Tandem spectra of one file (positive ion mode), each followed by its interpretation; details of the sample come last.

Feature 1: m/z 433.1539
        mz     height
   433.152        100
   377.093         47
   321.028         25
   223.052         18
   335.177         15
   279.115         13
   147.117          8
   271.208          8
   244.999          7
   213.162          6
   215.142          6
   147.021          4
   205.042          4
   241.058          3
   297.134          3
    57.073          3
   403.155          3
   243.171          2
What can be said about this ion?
Losses from the precursor: C4H8 to 377.093, H3PO4 to 335.177. By mass alone: 147.117 C11H15+. No confident formula. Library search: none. Retention time: 2.1 min.

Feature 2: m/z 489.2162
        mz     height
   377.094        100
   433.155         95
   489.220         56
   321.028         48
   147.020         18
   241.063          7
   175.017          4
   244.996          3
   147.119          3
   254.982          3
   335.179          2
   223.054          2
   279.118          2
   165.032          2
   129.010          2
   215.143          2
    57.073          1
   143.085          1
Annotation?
Best ion formula, uncertain: C23H39O7P2+. Another ion of the same compound would help confirm this. Retention time: 2.1 min.
Annotated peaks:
- m/z 147.020 C5H8O3P+
- m/z 321.028 C11H15O7P2+
- m/z 377.094 C15H23O7P2+
- m/z 433.155 C19H31O7P2+
- m/z 489.220 C23H39O7P2+ (precursor)

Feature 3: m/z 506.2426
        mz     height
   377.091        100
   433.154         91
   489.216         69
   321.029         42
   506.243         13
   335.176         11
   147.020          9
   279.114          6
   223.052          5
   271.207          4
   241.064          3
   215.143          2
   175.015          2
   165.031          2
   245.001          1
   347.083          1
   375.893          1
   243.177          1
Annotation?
C23H42NO7P2+; most likely C23H38O7P2 as [M+NH4]+. No structure assigned. Retention time: 2.1 min.
Annotated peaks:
- m/z 147.020 C5H8O3P+
- m/z 223.052 C11H12O3P+
- m/z 271.207 C19H27O+
- m/z 321.029 C11H15O7P2+
- m/z 377.091 C15H23O7P2+
- m/z 433.154 C19H31O7P2+
- m/z 489.216 C23H39O7P2+
- m/z 506.243 C23H42NO7P2+ (precursor)
Structure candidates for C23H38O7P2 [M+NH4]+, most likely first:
- CC(C)(C)c1cc(C(C)(C)C)c(OP2OCC3(CO2)COP(=O)(O)OC3)c(C(C)(C)C)c1 (in silico) (0.18)
- not listed (0.82)

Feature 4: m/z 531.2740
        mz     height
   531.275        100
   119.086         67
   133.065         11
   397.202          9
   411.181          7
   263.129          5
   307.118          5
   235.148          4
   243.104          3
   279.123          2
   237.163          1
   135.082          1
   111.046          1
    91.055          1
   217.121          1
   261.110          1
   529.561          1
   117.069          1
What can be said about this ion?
Best ion formula, uncertain: C33H39O6+. Another ion of the same compound would help confirm this. Retention time: 2.1 min.
Annotated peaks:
- m/z 119.086 C9H11+
- m/z 133.065 C9H9O+
- m/z 235.148 C18H19+
- m/z 263.129 C15H19O4+
- m/z 307.118 C16H19O6+
- m/z 397.202 C24H29O5+
- m/z 411.181 C24H27O6+
- m/z 531.275 C33H39O6+ (precursor)

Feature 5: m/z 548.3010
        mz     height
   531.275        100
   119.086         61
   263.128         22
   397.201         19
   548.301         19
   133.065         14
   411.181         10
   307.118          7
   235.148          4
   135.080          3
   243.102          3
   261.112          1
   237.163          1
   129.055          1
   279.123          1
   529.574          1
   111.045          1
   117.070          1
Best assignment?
C33H42NO6+; most likely C33H38O6 as [M+NH4]+. No structure assigned. Retention time: 2.2 min.
Annotated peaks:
- m/z 119.086 C9H11+
- m/z 133.065 C9H9O+
- m/z 263.128 C15H19O4+
- m/z 307.118 C16H19O6+
- m/z 397.201 C24H29O5+
- m/z 411.181 C24H27O6+
- m/z 531.275 C33H39O6+
- m/z 548.301 C33H42NO6+ (precursor)

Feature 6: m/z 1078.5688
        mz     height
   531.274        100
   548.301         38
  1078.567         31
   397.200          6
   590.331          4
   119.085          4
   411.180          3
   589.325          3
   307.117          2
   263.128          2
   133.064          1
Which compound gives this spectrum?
Best ion formula, uncertain: C66H80NO12+. Another ion of the same compound would help confirm this. Much of the strong signal is not assigned to this ion. Retention time: 2.2 min.

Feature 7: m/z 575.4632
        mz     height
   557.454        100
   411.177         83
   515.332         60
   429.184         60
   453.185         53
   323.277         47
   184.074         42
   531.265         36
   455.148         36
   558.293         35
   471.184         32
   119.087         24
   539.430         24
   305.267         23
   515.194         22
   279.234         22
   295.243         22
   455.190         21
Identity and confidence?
Losses from the precursor: H2O to 557.454. No confident formula. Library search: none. Retention time: 2.2 min.

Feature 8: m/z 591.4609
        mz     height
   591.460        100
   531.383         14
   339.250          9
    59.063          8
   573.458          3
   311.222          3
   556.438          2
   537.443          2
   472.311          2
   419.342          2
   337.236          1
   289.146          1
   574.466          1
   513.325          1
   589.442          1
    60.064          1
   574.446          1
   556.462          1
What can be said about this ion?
Ion formula C34H64NaO6+; adduct and structure open. Another ion of the same compound would help confirm this. Retention time: 2.2 min.

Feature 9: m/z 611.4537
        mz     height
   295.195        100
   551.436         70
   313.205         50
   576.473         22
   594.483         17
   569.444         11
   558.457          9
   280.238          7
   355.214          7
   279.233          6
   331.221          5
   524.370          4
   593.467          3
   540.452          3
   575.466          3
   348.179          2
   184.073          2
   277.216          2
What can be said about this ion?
Losses from the precursor: C2H2O to 569.444, C2H4O2 to 551.436. No confident formula. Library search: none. Retention time: 2.3 min.

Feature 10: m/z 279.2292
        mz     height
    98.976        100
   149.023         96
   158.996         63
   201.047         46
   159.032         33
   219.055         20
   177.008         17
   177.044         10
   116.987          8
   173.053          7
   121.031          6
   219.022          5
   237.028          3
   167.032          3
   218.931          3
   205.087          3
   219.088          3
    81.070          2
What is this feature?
Best ion formula, uncertain: C16H32NaO2+. Another ion of the same compound would help confirm this. Much of the strong signal is not assigned to this ion. Retention time: 2.3 min.

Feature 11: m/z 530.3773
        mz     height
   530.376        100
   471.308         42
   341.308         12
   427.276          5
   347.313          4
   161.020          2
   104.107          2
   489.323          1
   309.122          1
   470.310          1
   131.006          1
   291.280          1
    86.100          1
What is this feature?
Losses from the precursor: C3H9N to 471.308. By mass alone: 104.107 C5H14NO+. No confident formula. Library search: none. Retention time: 2.3 min.

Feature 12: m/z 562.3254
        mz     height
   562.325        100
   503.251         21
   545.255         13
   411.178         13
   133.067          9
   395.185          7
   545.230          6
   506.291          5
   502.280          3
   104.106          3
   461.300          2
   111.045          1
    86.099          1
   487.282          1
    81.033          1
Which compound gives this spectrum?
Tentatively the lipid LPC 18:0 (C26H54NO7P, [M+K]+). Retention time: 2.3 min.
Annotated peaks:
- m/z 104.106 C5H14NO+
- m/z 503.251 C23H45KO7P+
- m/z 562.325 C26H54KNO7P+ (precursor)

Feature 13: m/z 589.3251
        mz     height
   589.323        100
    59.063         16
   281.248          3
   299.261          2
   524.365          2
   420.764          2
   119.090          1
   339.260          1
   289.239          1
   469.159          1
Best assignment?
Best ion formula, uncertain: C35H45N2O6+. Another ion of the same compound would help confirm this. Retention time: 2.3 min.

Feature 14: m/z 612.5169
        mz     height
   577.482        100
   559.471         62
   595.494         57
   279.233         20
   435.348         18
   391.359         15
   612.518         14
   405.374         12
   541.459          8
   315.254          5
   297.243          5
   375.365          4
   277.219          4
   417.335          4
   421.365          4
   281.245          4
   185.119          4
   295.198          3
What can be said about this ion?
C36H70NO6+; most likely C36H66O6 as [M+NH4]+. No structure assigned. Retention time: 2.3 min.
Annotated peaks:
- m/z 279.233 C18H31O2+
- m/z 297.243 C18H33O3+
- m/z 315.254 C18H35O4+
- m/z 375.365 C26H47O+
- m/z 391.359 C26H47O2+
- m/z 405.374 C27H49O2+
- m/z 541.459 C36H61O3+
- m/z 559.471 C36H63O4+
- m/z 577.482 C36H65O5+
- m/z 595.494 C36H67O6+
- m/z 612.518 C36H70NO6+ (precursor)

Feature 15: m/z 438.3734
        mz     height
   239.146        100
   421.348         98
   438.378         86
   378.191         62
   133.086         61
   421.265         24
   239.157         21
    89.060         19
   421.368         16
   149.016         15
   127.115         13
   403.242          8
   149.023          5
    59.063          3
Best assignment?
Losses from the precursor: NH3 to 421.348. By mass alone: 89.060 C4H9O2+. Commonly read as 89.060 (polyethylene glycol unit), though other structures fit. No confident formula. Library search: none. Retention time: 2.3 min.

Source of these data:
Source: Homo sapiens
Time: visit 1
Material: plasma
Clinical group: metabolic syndrome
Dataset: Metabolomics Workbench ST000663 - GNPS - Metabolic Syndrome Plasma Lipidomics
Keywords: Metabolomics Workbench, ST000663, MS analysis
